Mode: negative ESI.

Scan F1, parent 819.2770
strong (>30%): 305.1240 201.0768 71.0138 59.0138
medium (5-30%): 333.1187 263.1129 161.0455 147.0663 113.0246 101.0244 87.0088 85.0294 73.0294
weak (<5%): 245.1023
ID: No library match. Formula: undetermined. By mass alone: 113.0246 C5H5O3-, 101.0244 C4H5O3-, 87.0088 C3H3O3-, 85.0294 C4H5O2-, 73.0294 C3H5O2-, 71.0138 C3H3O2-, 59.0138 C2H3O2-. Energy setting: 27.5.

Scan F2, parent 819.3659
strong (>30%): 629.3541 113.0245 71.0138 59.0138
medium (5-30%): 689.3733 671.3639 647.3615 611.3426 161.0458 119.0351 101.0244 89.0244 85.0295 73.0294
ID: Best ion formula, uncertain: C38H59O19-. Energy setting: 27.5.
Peak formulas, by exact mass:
59.0138 C2H3O2-
71.0138 C3H3O2-
73.0294 C3H5O2-
85.0295 C4H5O2-
89.0244 C3H5O3-
101.0244 C4H5O3-
113.0245 C5H5O3-
119.0351 C4H7O4-
161.0458 C6H9O5-
629.3541 C32H53O12-

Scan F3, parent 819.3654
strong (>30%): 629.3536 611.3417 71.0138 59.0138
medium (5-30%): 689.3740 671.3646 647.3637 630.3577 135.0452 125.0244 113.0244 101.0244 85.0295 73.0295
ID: Best ion formula, uncertain: C38H59O19-. Energy setting: 27.5.
Peak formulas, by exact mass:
59.0138 C2H3O2-
71.0138 C3H3O2-
73.0295 C3H5O2-
85.0295 C4H5O2-
101.0244 C4H5O3-
113.0244 C5H5O3-
125.0244 C6H5O3-
135.0452 C8H7O2-
671.3646 C34H55O13-

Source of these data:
Organism listed for the study: Adiantum capillus-veneris
Mass spectrometer: Q Exactive
Dataset: Reference metabolome of Adiantum capillus-veneris, several tissues, redundant spectra removed
